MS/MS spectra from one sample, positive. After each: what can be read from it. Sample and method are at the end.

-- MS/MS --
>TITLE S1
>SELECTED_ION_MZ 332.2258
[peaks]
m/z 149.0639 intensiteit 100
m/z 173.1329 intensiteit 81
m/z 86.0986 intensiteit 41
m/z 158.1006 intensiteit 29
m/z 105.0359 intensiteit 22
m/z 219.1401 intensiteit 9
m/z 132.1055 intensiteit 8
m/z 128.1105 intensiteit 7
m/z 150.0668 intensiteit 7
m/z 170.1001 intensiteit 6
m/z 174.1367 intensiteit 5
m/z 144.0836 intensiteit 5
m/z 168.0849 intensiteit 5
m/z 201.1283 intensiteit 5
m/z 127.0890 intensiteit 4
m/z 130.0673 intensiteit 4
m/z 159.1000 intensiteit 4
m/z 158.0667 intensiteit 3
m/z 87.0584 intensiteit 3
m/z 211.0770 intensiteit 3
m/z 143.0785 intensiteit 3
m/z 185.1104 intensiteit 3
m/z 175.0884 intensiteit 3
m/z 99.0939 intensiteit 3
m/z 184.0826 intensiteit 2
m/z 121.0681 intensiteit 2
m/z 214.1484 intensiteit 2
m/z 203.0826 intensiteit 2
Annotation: Candidate ion formulas, none certain: C17H34NO3S+, score 0.72. Top candidate: [M+H]+ of C17H33NO3S. Assuming C17H34NO3S+: fragments: 219.1401 C11H23O2S+, 173.1329 C13H17+, 170.1001 C9H16NS+, 168.0849 C9H14NS+, 158.1006 C8H16NS+, 149.0639 C6H13O2S+, 144.0836 C7H14NS+, 105.0359 C4H9OS+, 86.0986 C5H12N+. Observed at 3.1 min.

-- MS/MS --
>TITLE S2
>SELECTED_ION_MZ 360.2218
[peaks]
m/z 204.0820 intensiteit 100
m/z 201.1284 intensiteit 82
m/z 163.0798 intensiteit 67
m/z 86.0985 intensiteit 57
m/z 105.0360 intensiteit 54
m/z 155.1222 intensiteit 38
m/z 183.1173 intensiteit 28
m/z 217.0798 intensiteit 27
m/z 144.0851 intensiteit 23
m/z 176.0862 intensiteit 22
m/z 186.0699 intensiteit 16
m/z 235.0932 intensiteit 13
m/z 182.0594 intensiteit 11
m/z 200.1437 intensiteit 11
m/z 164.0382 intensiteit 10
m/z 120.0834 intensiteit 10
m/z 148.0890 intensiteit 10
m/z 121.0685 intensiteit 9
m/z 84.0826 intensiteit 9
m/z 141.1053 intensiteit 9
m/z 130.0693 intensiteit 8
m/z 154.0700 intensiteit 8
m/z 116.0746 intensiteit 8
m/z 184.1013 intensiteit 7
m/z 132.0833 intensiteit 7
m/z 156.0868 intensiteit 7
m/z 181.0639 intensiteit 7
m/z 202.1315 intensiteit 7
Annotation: Low-mass fragments fit 86.0985 C5H12N+, 84.0826 C5H10N+. Commonly read as 86.0985 (leucine or isoleucine immonium), though other structures fit. Observed at 3.1 min.

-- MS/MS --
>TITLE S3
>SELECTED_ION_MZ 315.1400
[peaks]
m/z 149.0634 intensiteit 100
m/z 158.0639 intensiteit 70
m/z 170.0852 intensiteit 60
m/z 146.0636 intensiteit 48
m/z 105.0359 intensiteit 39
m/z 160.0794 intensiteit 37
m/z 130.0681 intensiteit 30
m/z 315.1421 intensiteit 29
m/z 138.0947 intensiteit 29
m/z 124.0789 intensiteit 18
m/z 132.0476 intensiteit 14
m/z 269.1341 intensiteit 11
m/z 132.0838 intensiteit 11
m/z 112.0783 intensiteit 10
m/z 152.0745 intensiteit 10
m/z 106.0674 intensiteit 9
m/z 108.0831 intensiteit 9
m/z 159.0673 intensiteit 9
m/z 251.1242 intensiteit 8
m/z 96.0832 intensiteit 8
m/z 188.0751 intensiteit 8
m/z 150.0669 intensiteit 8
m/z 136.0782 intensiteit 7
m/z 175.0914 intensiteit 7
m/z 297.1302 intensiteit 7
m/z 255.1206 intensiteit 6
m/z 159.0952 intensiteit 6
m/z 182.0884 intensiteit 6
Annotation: Precursor loses CH2O2 to 269.1341. Low-mass fragments fit 108.0831 C7H10N+. Observed at 3.1 min.

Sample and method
Organism or sample type: Homo sapiens
Mass spectrometer: maXis
Preparation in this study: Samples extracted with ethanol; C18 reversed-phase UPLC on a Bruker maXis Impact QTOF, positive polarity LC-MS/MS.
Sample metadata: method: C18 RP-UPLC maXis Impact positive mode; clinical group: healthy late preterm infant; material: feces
